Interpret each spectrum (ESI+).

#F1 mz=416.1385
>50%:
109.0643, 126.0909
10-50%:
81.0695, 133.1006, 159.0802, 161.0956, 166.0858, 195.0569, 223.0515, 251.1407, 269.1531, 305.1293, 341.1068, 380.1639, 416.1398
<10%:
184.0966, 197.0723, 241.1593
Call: Fragments: 195.0569 C11H12ClO+, 126.0909 C7H12NO+, 109.0643 C7H9O+. Best ion formula, uncertain: C20H28Cl2NO4+. tR 8.2 min.

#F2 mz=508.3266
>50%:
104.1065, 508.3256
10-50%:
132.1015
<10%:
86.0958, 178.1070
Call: [M+H]+ of C28H45NO7; probably CCC=CCC=CCC=CCC=CCC=CCC(=O)OCC(O)COC(OCC[N+](C)(C)C)C(=O)[O-] or a near isomer. tR 8.3 min.
Structure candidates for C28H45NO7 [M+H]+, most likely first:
CCC=CCC=CCC=CCC=CCC=CCC(=O)OCC(O)COC(OCC[N+](C)(C)C)C(=O)[O-] (0.71)
not listed (0.29)

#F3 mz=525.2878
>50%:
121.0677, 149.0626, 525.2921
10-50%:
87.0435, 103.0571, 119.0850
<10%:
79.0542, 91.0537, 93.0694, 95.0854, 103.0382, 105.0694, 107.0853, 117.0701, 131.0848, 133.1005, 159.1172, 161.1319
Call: Ranked ion formulas (unconfirmed): C28H45O7S+, score 0.86. If right, neutral C28H44O7S, [M+H]+. If C28H45O7S+: fragments: 149.0626 C6H13O2S+, 121.0677 C5H13OS+. tR 8.3 min.

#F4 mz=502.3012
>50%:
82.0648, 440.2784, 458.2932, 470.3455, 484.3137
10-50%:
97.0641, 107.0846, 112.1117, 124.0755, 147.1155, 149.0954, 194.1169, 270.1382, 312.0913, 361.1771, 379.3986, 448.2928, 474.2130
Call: By mass alone: 149.0954 C10H13O+, 124.0755 C7H10NO+, 112.1117 C7H14N+, 107.0846 C8H11+, 97.0641 C6H9O+, 82.0648 C5H8N+. tR 8.4 min.

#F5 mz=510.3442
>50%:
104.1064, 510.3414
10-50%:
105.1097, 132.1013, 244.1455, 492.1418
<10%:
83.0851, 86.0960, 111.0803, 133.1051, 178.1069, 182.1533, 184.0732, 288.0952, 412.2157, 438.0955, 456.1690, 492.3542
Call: Tentatively LDGCC 18:4, CCC=CCC=CCC=CCC=CCCCCC(=O)OCC(O)COC(OCC[N+](C)(C)C)C(=O)[O-] or a related isomer (C28H47NO7, [M+H]+). This scan alone may not settle the call. tR 8.5 min.

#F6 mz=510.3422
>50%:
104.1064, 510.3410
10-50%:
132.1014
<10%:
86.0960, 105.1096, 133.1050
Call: [M+H]+ of C28H47NO7; probably LDGCC 18:4, CCC=CCC=CCC=CCC=CCCCCC(=O)OCC(O)COC(OCC[N+](C)(C)C)C(=O)[O-] or a near isomer. Likely class: Fatty Acyls. tR 8.6 min.
Structure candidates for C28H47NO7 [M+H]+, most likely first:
LDGCC 18:4, CCC=CCC=CCC=CCC=CCCCCC(=O)OCC(O)COC(OCC[N+](C)(C)C)C(=O)[O-] (0.78)
not listed (0.22)

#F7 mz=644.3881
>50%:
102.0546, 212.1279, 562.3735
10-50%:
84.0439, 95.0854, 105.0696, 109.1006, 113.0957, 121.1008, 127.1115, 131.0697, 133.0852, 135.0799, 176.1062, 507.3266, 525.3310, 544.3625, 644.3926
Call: Ranked ion formulas (unconfirmed): C33H55N3NaO8+, score 0.35. By mass alone: 135.0799 C9H11O+, 131.0697 C6H11O3+, 127.1115 C8H15O+, 109.1006 C8H13+, 105.0696 C8H9+, 102.0546 C4H8NO2+, 95.0854 C7H11+, 84.0439 C4H6NO+. Possible markers: 84.0439 (glutamate or glutamine fragment). tR 8.7 min.

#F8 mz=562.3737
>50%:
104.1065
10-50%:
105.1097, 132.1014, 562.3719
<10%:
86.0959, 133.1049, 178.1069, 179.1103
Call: Assigned ions: 132.1014 C6H14NO2+, 104.1065 C5H14NO+. [M+H]+ of C32H51NO7; probably LDGCC 22:6, CCC=CCC=CCC=CCC=CCC=CCC=CCCC(=O)OCC(O)COC(OCC[N+](C)(C)C)C(=O)[O-] or a near isomer. tR 9.0 min.
Structure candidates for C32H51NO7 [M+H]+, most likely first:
LDGCC 22:6, CCC=CCC=CCC=CCC=CCC=CCC=CCCC(=O)OCC(O)COC(OCC[N+](C)(C)C)C(=O)[O-] (0.80)
not listed (0.20)

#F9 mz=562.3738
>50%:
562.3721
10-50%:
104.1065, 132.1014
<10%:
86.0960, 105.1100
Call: Fragment formulas: 132.1014 C6H14NO2+, 104.1065 C5H14NO+. Tentatively LDGCC 22:6, CCC=CCC=CCC=CCC=CCC=CCC=CCCC(=O)OCC(O)COC(OCC[N+](C)(C)C)C(=O)[O-] or a related isomer (C32H51NO7, [M+H]+). Likely class: Glycerolipids. tR 9.1 min.
Structure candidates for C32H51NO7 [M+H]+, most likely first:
LDGCC 22:6, CCC=CCC=CCC=CCC=CCC=CCC=CCCC(=O)OCC(O)COC(OCC[N+](C)(C)C)C(=O)[O-] (0.67)
CCC=CCC=CCC=CCC=CCC=CCC=CCCC(=O)OC(CO)COC(OCC[N+](C)(C)C)C(=O)[O-] (in silico) (0.03)
not listed (0.30)

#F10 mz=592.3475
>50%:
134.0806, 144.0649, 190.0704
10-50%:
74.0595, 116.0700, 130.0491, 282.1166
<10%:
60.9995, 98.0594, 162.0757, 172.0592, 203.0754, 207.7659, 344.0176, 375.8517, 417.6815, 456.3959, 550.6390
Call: Ranked ion formulas (unconfirmed): C32H50NO9+, score 0.75. If C32H50NO9+: fragments: 282.1166 C10H20NO8+, 190.0704 C7H12NO5+, 162.0757 C6H12NO4+. tR 9.1 min.

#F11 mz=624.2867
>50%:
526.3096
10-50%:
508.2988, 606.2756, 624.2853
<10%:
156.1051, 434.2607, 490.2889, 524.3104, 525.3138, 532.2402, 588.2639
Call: Mass differences fit H2O to 606.2756, H3PO4 to 526.3096. tR 9.4 min.

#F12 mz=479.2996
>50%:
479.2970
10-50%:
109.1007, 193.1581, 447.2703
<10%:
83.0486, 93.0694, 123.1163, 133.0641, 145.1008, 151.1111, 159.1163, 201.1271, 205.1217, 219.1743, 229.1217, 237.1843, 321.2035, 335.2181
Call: Fragment formulas: 193.1581 C13H21O+, 109.1007 C8H13+. Best ion formula, uncertain: C27H43O7+. tR 9.5 min.

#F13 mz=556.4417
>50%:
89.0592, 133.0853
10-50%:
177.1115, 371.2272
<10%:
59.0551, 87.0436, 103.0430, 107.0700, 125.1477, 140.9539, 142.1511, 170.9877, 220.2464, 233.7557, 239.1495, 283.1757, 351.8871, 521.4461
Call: Main product ions: 177.1115 C8H17O4+, 133.0853 C6H13O3+, 89.0592 C4H9O2+. Tentatively Octaethylene glycol monododecyl ether, CCCCCCCCCCCCOCCOCCOCCOCCOCCOCCOCCOCCO or a related isomer (C28H58O9, [M+NH4]+). Likely class: Organooxygen compounds. tR 9.9 min.
Structure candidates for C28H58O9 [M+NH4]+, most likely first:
Octaethylene glycol monododecyl ether, CCCCCCCCCCCCOCCOCCOCCOCCOCCOCCOCCOCCO (0.70)
not listed (0.30)

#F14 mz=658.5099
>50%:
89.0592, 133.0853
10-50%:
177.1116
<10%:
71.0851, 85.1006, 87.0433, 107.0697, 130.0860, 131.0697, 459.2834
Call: Assigned ions: 177.1116 C8H17O4+, 133.0853 C6H13O3+, 89.0592 C4H9O2+. Ion C33H72NO11+, likely [M+NH4]+ of C33H68O11; structure open. Likely class: Organooxygen compounds. tR 10.4 min.
Structure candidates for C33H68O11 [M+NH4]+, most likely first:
C13-Alcohol-10-ethoxylate, CCCCCCCCCCCCCOCCOCCOCCOCCOCCOCCOCCOCCOCCOCCO (0.23)
CCCCCCCCCCCC(C)OCCOCCOCCOCCOCCOCCOCCOCCOCCOCCO (0.20)
CC(C)CCCCCCCCCCOCCOCCOCCOCCOCCOCCOCCOCCOCCOCCO (0.05)
not listed (0.52)

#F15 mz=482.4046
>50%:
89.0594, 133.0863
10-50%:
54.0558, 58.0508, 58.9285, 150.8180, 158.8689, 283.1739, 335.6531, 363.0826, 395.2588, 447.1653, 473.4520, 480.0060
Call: Ion formula C25H56NO7+; adduct and structure open. This scan alone may not settle the call. tR 10.5 min.

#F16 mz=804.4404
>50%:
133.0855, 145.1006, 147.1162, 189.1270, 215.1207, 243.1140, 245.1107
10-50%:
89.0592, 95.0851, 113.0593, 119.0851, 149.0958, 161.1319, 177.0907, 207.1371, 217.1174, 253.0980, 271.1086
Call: By mass alone: 161.1319 C12H17+, 149.0958 C10H13O+, 147.1162 C11H15+, 145.1006 C11H13+, 133.0855 C6H13O3+, 119.0851 C9H11+, 113.0593 C6H9O2+, 89.0592 C4H9O2+. Possible markers: 133.0855 (polyethylene glycol unit), 89.0592 (polyethylene glycol unit). tR 10.6 min.

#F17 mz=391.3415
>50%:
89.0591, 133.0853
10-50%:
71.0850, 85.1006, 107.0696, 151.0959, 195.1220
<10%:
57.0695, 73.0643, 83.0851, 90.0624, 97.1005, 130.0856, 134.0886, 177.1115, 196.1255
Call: Main product ions: 195.1220 C8H19O5+, 151.0959 C6H15O4+, 107.0696 C4H11O3+, 85.1006 C6H13+, 71.0850 C5H11+, 57.0695 C4H9+. Tentatively 2-[2-[2-(2-tetradecoxyethoxy)ethoxy]ethoxy]ethanol, CCCCCCCCCCCCCCOCCOCCOCCOCCO or a related isomer (C22H46O5, [M+H]+). Likely class: Organooxygen compounds. tR 10.8 min.
Structure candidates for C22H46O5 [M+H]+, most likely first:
2-[2-[2-(2-tetradecoxyethoxy)ethoxy]ethoxy]ethanol, CCCCCCCCCCCCCCOCCOCCOCCOCCO (0.64)
not listed (0.36)

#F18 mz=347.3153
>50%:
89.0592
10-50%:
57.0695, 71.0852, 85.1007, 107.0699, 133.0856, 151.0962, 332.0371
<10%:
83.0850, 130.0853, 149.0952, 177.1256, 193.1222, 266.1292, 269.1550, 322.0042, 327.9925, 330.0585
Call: Fragment formulas: 151.0962 C6H15O4+, 71.0852 C5H11+. Tentatively 2-[2-(2-tetradecoxyethoxy)ethoxy]ethanol, CCCCCCCCCCCCCCOCCOCCOCCO or a related isomer (C20H42O4, [M+H]+). Likely class: Organooxygen compounds. tR 10.9 min.
Structure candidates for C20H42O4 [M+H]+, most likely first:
2-[2-(2-tetradecoxyethoxy)ethoxy]ethanol, CCCCCCCCCCCCCCOCCOCCOCCO (0.66)
not listed (0.34)

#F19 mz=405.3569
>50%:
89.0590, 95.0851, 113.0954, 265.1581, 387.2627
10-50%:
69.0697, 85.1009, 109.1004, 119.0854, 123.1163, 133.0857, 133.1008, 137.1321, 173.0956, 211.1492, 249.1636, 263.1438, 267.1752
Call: Ion formula C23H49O5+; adduct and structure open. Likely class: Organooxygen compounds. This scan alone may not settle the call. tR 11.1 min.

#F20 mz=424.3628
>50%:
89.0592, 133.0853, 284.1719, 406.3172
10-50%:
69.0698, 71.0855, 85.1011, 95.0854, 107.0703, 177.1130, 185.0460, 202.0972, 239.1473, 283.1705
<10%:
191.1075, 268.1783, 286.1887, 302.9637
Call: Fragment formulas: 239.1473 C10H23O6+, 107.0703 C4H11O3+, 95.0854 C7H11+, 85.1011 C6H13+, 71.0855 C5H11+, 69.0698 C5H9+. [M+NH4]+ of C22H46O6; probably Laureth-5, CCCCCCCCCCCCOCCOCCOCCOCCOCCO or a near isomer. tR 11.1 min.
Structure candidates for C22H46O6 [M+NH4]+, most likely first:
Laureth-5, CCCCCCCCCCCCOCCOCCOCCOCCOCCO (0.81)
not listed (0.19)

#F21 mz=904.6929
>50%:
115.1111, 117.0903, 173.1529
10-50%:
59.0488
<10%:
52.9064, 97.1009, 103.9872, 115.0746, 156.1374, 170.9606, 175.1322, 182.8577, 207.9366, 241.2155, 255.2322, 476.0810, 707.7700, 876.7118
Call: Fragments: 241.2155 C15H29O2+, 173.1529 C10H21O2+, 117.0903 C6H13O2+, 115.1111 C7H15O+, 115.0746 C6H11O2+, 59.0488 C3H7O+. Best ion formula, uncertain: C46H98NO15+. tR 11.1 min.
Structure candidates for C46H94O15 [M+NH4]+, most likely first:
CCCCOCC(C)OCC(C)OCC(C)OCC(C)OCC(C)OCC(C)OCC(C)OCC(C)OCC(C)OCC(C)OCC(C)OCC(C)OCC(C)OCC(C)O (0.38)
CCCCOC(C)COC(C)COC(C)COC(C)COC(C)COC(C)COC(C)COC(C)COC(C)COC(C)COC(C)COC(C)COC(C)COC(C)CO (0.11)
not listed (0.51)

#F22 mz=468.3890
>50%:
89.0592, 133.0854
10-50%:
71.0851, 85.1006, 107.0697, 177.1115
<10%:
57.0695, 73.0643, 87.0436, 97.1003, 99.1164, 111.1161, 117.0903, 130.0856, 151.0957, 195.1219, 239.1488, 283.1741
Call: Peaks explained: 283.1741 C12H27O7+, 117.0903 C6H13O2+, 107.0697 C4H11O3+, 85.1006 C6H13+, 71.0851 C5H11+, 57.0695 C4H9+. Tentatively Hexaethylene glycol monododecyl ether, CCCCCCCCCCCCOCCOCCOCCOCCOCCOCCO or a related isomer (C24H50O7, [M+NH4]+). Likely class: Organooxygen compounds. tR 11.2 min.
Structure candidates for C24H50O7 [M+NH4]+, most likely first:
Hexaethylene glycol monododecyl ether, CCCCCCCCCCCCOCCOCCOCCOCCOCCOCCO (0.57)
not listed (0.43)

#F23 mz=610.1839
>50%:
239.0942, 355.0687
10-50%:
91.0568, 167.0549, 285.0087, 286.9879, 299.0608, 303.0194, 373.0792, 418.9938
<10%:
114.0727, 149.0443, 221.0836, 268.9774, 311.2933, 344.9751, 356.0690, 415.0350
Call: Likely siloxane background ion. tR 11.3 min.

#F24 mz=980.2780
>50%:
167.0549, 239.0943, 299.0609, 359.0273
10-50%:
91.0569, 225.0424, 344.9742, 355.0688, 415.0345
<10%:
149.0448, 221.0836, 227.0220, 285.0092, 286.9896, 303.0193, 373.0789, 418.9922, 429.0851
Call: Likely siloxane background ion. tR 11.5 min.

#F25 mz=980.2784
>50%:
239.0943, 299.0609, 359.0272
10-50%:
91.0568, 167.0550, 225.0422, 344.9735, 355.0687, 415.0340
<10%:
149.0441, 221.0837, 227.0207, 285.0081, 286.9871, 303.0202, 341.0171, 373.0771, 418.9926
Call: Likely siloxane background ion. tR 11.6 min.

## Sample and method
Source given for the study: environmental samples
Mass spectrometer: LTQ Orbitrap Elite
Method: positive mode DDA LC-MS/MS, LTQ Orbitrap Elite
Extract: PPL solid-phase extraction
Material: seawater dissolved organic matter
Setting: coastal pier, diel sampling
Project: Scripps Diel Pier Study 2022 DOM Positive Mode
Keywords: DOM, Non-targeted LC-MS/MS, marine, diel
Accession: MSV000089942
